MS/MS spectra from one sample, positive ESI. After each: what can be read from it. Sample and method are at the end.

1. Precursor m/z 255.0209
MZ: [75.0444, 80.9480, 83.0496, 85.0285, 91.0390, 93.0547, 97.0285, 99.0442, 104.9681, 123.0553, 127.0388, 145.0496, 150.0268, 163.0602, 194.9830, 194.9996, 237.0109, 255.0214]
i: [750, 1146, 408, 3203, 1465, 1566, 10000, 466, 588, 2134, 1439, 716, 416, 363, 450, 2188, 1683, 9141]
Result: Mass differences fit H2O to 237.0109, C2H4O2 to 194.9996. Low-mass fragments fit 91.0390 C3H7O3+, 75.0444 C3H7O2+. Tentative formulas, best first: C15H8ClO2+, score 0.45. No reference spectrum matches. Observed at 0.6 min.

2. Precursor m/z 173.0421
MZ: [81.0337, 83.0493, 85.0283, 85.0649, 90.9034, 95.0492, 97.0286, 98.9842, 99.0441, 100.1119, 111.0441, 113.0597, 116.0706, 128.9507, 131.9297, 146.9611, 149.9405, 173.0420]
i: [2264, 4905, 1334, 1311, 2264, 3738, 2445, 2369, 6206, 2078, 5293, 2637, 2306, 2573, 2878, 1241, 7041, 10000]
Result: Formula: undetermined. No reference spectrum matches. Observed at 0.7 min.

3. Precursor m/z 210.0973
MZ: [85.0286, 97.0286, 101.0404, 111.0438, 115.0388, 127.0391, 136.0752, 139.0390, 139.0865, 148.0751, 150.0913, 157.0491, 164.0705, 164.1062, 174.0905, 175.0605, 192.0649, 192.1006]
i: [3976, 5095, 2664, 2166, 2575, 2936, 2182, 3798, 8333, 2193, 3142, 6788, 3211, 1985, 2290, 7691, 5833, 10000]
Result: Best ion formula, uncertain: C7H16NO6+. Observed at 0.7 min.

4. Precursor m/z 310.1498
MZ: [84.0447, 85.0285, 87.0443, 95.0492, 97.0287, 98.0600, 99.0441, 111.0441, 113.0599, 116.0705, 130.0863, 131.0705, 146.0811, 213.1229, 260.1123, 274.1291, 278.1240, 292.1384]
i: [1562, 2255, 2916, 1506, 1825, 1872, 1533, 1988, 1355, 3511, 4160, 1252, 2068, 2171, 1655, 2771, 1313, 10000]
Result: C12H24NO8+; most likely C12H23NO8 as [M+H]+. No structure assigned. Observed at 0.7 min.
Annotated peaks: 84.0447 C4H6NO+; 85.0285 C4H5O2+; 87.0443 C4H7O2+; 95.0492 C6H7O+; 97.0287 C5H5O2+; 98.0600 C5H8NO+; 99.0441 C5H7O2+; 111.0441 C6H7O2+; 113.0599 C6H9O2+; 116.0705 C5H10NO2+; 130.0863 C6H12NO2+; 131.0705 C6H11O3+; 146.0811 C6H12NO3+; 260.1123 C11H18NO6+; 274.1291 C12H20NO6+; 278.1240 C11H20NO7+; 292.1384 C12H22NO7+

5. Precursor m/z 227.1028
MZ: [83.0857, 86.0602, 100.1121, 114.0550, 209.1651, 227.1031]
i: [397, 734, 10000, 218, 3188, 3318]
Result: Low-mass fragments fit 100.1121 C6H14N+, 86.0602 C4H8NO+. Formula: undetermined. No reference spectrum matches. Observed at 0.9 min.

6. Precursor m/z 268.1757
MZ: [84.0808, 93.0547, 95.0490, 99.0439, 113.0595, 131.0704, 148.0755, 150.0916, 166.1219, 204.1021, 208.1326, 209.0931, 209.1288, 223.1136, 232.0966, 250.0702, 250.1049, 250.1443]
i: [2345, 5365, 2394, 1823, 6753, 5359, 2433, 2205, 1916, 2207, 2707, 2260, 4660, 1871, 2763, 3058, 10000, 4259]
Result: Low-mass fragments fit 93.0547 C3H9O3+. Formula: undetermined. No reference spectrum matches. Observed at 1.0 min.

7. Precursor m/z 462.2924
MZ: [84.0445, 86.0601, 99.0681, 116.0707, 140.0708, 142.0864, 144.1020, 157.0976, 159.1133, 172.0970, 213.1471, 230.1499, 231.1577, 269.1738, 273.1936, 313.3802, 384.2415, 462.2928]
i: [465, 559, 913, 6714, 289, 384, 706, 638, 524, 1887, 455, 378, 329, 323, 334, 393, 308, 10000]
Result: Low-mass fragments fit 172.0970 C8H14NO3+, 159.1133 C7H15N2O2+, 157.0976 C7H13N2O2+, 144.1020 C7H14NO2+, 142.0864 C7H12NO2+, 116.0707 C5H10NO2+, 86.0601 C4H8NO+, 84.0445 C4H6NO+. Tentative formulas, best first: C20H40N5O7+, score 0.13. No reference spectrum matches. Observed at 1.5 min.

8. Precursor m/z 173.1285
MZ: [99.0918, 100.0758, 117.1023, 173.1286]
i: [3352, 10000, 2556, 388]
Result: Tentatively N-[2-(propanoylamino)ethyl]propanamide, CCC(=O)NCCNC(=O)CC (C8H16N2O2, [M+H]+). Likely class: Carboxylic acids and derivatives. Observed at 1.9 min.
Chance of each structure for C8H16N2O2 [M+H]+: 0.53 N-[2-(propanoylamino)ethyl]propanamide, CCC(=O)NCCNC(=O)CC; 0.47 other
Annotated peaks: 99.0918 C5H11N2+; 100.0758 C5H10NO+; 117.1023 C5H13N2O+; 173.1286 C8H17N2O2+ precursor

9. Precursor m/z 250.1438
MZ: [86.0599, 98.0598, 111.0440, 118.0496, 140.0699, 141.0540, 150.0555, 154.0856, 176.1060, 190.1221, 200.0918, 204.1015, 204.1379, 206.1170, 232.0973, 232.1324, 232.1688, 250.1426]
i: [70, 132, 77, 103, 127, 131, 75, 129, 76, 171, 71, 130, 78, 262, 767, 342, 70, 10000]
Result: The ion is C14H20NO3+. Observed at 2.0 min.
Annotated peaks: 86.0599 C4H8NO+; 98.0598 C5H8NO+; 111.0440 C6H7O2+; 118.0496 C4H8NO3+; 140.0699 C7H10NO2+; 141.0540 C7H9O3+; 150.0555 C8H8NO2+; 154.0856 C8H12NO2+; 190.1221 C12H16NO+; 204.1015 C12H14NO2+; 204.1379 C13H18NO+; 206.1170 C12H16NO2+; 250.1426 C14H20NO3+ precursor

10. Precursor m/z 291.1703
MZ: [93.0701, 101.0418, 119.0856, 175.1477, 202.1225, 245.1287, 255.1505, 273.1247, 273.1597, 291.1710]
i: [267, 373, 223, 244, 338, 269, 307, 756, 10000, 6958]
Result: Tentatively Procaterol, CCC(NC(C)C)C(O)c1ccc(O)c2nc(O)ccc12 or a related isomer (C16H22N2O3, [M+H]+). Observed at 2.0 min.
Chance of each structure for C16H22N2O3 [M+H]+: 0.38 Procaterol, CCC(NC(C)C)C(O)c1ccc(O)c2nc(O)ccc12; 0.03 CC1CC23NC4CCN2C(=O)CCC32C(CC(=O)C42)C1O (in silico); 0.59 other
Annotated peaks: 273.1597 C16H21N2O2+; 291.1710 C16H23N2O3+ precursor

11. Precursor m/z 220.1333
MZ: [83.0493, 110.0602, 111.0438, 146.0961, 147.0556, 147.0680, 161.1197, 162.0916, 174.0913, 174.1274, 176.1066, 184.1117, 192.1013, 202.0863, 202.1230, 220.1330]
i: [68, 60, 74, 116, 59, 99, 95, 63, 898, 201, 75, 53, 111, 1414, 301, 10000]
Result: The ion is C13H18NO2+. Observed at 2.1 min.

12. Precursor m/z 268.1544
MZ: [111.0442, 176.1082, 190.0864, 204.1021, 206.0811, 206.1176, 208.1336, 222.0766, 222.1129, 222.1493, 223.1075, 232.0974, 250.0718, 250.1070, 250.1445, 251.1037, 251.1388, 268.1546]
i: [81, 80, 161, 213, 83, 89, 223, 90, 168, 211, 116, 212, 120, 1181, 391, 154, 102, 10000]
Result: The ion is C14H22NO4+. Observed at 2.1 min.

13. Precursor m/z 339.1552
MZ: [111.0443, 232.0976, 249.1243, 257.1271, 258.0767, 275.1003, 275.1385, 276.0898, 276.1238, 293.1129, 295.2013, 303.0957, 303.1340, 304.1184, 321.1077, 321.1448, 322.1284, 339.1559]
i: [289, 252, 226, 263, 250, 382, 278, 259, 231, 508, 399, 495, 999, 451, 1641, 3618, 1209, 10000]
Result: Best ion formula, uncertain: C16H23N2O6+. Observed at 2.2 min.
Annotated peaks: 111.0443 C6H7O2+; 232.0976 C13H14NO3+; 249.1243 C13H17N2O3+; 258.0767 C14H12NO4+; 275.1385 C15H19N2O3+; 276.1238 C15H18NO4+; 293.1129 C14H17N2O5+; 303.1340 C16H19N2O4+; 304.1184 C16H18NO5+; 321.1448 C16H21N2O5+; 322.1284 C16H20NO6+; 339.1559 C16H23N2O6+ precursor

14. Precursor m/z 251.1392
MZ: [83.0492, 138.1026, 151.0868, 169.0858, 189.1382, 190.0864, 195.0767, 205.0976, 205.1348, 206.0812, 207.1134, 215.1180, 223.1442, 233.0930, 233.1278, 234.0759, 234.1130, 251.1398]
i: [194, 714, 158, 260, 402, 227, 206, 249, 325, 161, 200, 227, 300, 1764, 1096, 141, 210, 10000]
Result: The ion is C13H19N2O3+. Observed at 2.3 min.
Annotated peaks: 83.0492 C5H7O+; 151.0868 C8H11N2O+; 169.0858 C9H13O3+; 189.1382 C12H17N2+; 190.0864 C11H12NO2+; 195.0767 C9H11N2O3+; 205.0976 C11H13N2O2+; 206.0812 C11H12NO3+; 207.1134 C11H15N2O2+; 215.1180 C13H15N2O+; 223.1442 C12H19N2O2+; 233.1278 C13H17N2O2+; 234.1130 C13H16NO3+; 251.1398 C13H19N2O3+ precursor

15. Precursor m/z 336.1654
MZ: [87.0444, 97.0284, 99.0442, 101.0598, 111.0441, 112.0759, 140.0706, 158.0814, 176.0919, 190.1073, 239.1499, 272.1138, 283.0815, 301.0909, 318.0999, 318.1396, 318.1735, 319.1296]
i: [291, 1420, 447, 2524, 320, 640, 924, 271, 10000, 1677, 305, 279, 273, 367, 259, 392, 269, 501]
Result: Best ion formula, uncertain: C14H26NO8+. Observed at 2.3 min.
Annotated peaks: 97.0284 C5H5O2+; 99.0442 C5H7O2+; 101.0598 C5H9O2+; 112.0759 C6H10NO+; 140.0706 C7H10NO2+; 176.0919 C7H14NO4+; 190.1073 C8H16NO4+

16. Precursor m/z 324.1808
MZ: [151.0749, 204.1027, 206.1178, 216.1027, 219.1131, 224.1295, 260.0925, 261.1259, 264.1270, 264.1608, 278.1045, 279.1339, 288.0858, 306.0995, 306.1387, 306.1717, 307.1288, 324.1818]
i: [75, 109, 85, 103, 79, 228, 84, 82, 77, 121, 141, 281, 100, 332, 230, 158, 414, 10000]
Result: Best ion formula, uncertain: C17H26NO5+. Observed at 2.4 min.

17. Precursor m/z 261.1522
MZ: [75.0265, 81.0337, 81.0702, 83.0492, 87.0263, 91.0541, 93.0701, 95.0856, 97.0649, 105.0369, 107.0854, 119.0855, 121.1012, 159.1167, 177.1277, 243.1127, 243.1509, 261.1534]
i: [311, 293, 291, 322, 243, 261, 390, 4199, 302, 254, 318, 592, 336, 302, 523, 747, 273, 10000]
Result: Tentative formulas, best first: C13H25O3S+, score 0.65. Under C13H25O3S+: peaks explained: 177.1277 C12H17O+, 159.1167 C12H15+, 121.1012 C9H13+, 119.0855 C9H11+, 107.0854 C8H11+, 105.0369 C4H9OS+, 97.0649 C6H9O+, 95.0856 C7H11+, 93.0701 C7H9+, 91.0541 C7H7+, 87.0263 C4H7S+, 83.0492 C5H7O+, 81.0702 C6H9+, 81.0337 C5H5O+, 75.0265 C3H7S+. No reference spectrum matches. Observed at 2.4 min.

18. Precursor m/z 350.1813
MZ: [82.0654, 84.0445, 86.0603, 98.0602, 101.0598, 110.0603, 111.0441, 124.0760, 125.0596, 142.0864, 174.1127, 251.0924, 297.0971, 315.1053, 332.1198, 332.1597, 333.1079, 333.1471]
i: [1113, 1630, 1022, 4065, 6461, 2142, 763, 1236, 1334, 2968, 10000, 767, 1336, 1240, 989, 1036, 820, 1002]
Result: Best ion formula, uncertain: C15H28NO8+. Another ion of the same compound would help confirm this. Observed at 2.6 min.
Annotated peaks: 82.0654 C5H8N+; 84.0445 C4H6NO+; 86.0603 C4H8NO+; 98.0602 C5H8NO+; 101.0598 C5H9O2+; 110.0603 C6H8NO+; 111.0441 C6H7O2+; 124.0760 C7H10NO+; 125.0596 C7H9O2+; 142.0864 C7H12NO2+; 174.1127 C8H16NO3+; 251.0924 C13H15O5+

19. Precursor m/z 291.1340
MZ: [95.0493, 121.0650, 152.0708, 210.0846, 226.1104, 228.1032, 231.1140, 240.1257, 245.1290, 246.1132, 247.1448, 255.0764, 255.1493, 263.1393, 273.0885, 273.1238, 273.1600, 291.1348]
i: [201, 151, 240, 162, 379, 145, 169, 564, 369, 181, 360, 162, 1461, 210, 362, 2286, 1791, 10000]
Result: Best ion formula, uncertain: C15H19N2O4+. Observed at 2.6 min.

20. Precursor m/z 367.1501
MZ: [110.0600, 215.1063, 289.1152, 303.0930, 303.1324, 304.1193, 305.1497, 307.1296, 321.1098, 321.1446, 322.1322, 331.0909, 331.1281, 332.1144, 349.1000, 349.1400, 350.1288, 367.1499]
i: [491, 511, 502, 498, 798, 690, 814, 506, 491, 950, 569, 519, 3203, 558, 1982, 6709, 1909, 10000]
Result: Best ion formula, uncertain: C17H23N2O7+. The call may need more than this one scan. Observed at 2.7 min.
Chance of each structure for C17H22N2O7 [M+H]+: 0.38 Tryptophan 2-C-mannoside, NC(Cc1c(C2OC(CO)C(O)C(O)C2O)[nH]c2ccccc12)C(=O)O; 0.06 O=C(O)C1Cc2c([nH]c3ccccc23)C(C(O)C(O)C(O)C(O)CO)N1; 0.04 1-beta-D-Glucopyranosyl-L-tryptophan, NC(Cc1cn(C2OC(CO)C(O)C(O)C2O)c2ccccc12)C(=O)O; 0.52 other
Annotated peaks: 110.0600 C6H8NO+; 215.1063 C14H15O2+; 303.1324 C13H21NO7+•; 305.1497 C16H21N2O4+; 307.1296 C15H19N2O5+; 321.1446 C16H21N2O5+; 349.1400 C17H21N2O6+; 367.1499 C17H23N2O7+ precursor

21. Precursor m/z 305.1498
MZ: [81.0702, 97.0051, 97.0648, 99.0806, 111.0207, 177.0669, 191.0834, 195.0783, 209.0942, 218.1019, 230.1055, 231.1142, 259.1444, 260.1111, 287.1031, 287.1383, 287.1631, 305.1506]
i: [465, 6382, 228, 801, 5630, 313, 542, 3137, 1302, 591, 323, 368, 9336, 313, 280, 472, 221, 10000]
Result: Best ion formula, uncertain: C16H21N2O4+. This scan alone may not settle the call. Observed at 2.7 min.

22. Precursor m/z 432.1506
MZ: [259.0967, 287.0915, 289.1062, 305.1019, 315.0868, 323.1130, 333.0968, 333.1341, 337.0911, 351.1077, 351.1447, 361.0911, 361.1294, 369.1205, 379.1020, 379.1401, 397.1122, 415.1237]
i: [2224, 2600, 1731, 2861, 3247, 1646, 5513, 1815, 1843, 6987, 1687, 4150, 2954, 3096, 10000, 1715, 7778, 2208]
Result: C18H26NO11+; most likely C18H22O11 as [M+NH4]+. No structure assigned. Observed at 2.7 min.
Annotated peaks: 259.0967 C15H15O4+; 287.0915 C16H15O5+; 305.1019 C16H17O6+; 315.0868 C17H15O6+; 323.1130 C16H19O7+; 333.0968 C17H17O7+; 351.1077 C17H19O8+; 361.0911 C18H17O8+; 379.1020 C18H19O9+; 397.1122 C18H21O10+; 415.1237 C18H23O11+

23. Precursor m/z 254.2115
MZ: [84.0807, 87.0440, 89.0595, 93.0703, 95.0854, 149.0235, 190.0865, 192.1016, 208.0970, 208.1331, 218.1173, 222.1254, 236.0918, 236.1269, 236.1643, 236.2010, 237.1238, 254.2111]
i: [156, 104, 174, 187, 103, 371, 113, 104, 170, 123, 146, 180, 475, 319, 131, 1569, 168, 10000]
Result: Best ion formula, uncertain: C15H28NO2+. Observed at 2.7 min.
Annotated peaks: 84.0807 C5H10N+; 87.0440 C4H7O2+; 93.0703 C7H9+; 95.0854 C7H11+; 236.2010 C15H26NO+; 254.2111 C15H28NO2+ precursor

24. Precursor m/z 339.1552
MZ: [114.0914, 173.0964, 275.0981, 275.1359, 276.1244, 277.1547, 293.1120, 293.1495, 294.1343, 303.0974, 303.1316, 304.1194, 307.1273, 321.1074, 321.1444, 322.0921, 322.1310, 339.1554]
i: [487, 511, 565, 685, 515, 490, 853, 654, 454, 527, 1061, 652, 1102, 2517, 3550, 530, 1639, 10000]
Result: The ion is C16H23N2O6+. Observed at 2.7 min.

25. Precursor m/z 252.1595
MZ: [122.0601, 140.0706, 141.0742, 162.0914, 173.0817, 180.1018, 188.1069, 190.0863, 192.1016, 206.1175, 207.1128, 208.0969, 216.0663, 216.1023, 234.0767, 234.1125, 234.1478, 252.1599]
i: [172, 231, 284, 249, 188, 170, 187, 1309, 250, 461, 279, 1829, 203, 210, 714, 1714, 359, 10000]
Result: Best ion formula, uncertain: C14H22NO3+. Observed at 2.8 min.
Annotated peaks: 122.0601 C7H8NO+; 140.0706 C7H10NO2+; 162.0914 C10H12NO+; 180.1018 C10H14NO2+; 188.1069 C12H14NO+; 190.0863 C11H12NO2+; 192.1016 C11H14NO2+; 206.1175 C12H16NO2+; 208.0969 C11H14NO3+; 252.1599 C14H22NO3+ precursor

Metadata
Source given for the study: environmental samples
Instrument: Q Exactive
Study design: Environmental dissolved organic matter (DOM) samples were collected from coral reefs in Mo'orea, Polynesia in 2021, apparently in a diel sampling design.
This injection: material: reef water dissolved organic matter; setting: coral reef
Title: Moorea2021 Diel PearlJam Recharge
Tags: Coral reefs, DOM
